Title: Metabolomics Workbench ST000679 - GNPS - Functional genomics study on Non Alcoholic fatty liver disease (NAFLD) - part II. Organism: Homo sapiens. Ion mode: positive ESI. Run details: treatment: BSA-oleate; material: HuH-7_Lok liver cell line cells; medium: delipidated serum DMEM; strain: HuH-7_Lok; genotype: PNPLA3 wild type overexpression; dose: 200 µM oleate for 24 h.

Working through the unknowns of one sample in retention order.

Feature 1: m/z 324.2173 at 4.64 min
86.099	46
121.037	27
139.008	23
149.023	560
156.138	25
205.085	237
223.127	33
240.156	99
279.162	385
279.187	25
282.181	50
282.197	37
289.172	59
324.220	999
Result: Tentative composition C18H30NO4+. This scan alone may not settle the call.

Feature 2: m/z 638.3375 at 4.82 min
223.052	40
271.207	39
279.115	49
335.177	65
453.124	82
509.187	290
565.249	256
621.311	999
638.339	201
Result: Peaks explained: 621.311 C33H51O7P2+, 565.249 C29H43O7P2+, 509.187 C25H35O7P2+, 453.124 C21H27O7P2+. Tentative composition C33H54NO7P2+.
Ranked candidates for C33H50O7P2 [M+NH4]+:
CC(C)(C)c1ccc(OP2OCC3(CO2)COP(=O)(Oc2ccc(C(C)(C)C)cc2C(C)(C)C)OC3)c(C(C)(C)C)c1 (0.39)
other (0.61)

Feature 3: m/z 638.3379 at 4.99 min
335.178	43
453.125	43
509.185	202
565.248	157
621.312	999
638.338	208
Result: Fragments: 621.312 C33H51O7P2+, 565.248 C29H43O7P2+, 509.185 C25H35O7P2+, 453.125 C21H27O7P2+. Tentative composition C33H54NO7P2+.
Ranked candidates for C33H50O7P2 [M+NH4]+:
CC(C)(C)c1ccc(OP2OCC3(CO2)COP(=O)(Oc2ccc(C(C)(C)C)cc2C(C)(C)C)OC3)c(C(C)(C)C)c1 (0.39)
other (0.61)

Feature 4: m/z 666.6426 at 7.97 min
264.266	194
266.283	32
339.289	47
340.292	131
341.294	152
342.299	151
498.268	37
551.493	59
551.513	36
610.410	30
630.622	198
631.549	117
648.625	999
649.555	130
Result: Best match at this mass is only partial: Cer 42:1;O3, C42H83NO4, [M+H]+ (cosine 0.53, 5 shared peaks). Formula candidates: C42H84NO4+ (score 0.58, explains 45%). If C42H84NO4+: fragment formulas: 648.625 C42H82NO3+, 630.622 C42H80NO2+. Neutral losses: 2 H2O to 630.622.

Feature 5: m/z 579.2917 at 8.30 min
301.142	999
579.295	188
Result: Tentative composition C32H44NaO8+. This scan alone may not settle the call.

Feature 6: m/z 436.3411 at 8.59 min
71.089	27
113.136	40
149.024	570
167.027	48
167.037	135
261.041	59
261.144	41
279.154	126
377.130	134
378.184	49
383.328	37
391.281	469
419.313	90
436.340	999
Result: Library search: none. No confident formula. Neutral losses: NH3 to 419.313, C2H7N to 391.281.

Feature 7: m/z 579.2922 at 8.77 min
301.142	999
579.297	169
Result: Tentative composition C32H44NaO8+. This scan alone may not settle the call.

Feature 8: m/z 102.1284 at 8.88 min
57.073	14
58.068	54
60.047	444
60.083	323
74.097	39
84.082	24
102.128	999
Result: Tentative composition C6H16N+.

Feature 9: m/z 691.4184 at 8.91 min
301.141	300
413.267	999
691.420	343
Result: Tentative composition C40H60NaO8+.

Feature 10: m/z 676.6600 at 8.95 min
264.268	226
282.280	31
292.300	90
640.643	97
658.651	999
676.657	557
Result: Main product ions: 658.651 C44H84NO2+, 292.300 C20H38N+, 264.268 C18H34N+. Tentatively the lipid Cer 44:2;O2 (C44H85NO3, [M+H]+).

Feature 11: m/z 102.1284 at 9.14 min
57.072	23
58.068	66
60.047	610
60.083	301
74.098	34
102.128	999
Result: Tentative composition C6H16N+.

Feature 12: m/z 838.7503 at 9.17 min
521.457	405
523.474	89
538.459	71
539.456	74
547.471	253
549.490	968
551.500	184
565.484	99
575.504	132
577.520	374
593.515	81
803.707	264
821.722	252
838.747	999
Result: Fragment formulas: 821.722 C51H97O7+, 577.520 C37H69O4+, 565.484 C35H65O5+, 549.490 C35H65O4+, 523.474 C33H63O4+, 521.457 C33H61O4+. Ion C51H100NO7+, likely [M+NH4]+ of C51H96O7; structure open. Likely class: Glycerolipids.

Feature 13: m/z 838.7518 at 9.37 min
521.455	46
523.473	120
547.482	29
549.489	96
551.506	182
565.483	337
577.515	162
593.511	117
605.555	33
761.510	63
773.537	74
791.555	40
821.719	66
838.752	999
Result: Tentative composition C51H100NO7+.

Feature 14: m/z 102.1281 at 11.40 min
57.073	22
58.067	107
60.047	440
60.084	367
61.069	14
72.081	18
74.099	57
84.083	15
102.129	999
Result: Tentative composition C6H16N+. May be an in-source fragment.

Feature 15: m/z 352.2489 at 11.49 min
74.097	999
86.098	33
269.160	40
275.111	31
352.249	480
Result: The ion is C20H34NO4+. This scan alone may not settle the call.

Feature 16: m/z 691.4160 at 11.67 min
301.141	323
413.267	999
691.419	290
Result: Tentative composition C40H60NaO8+. This scan alone may not settle the call.
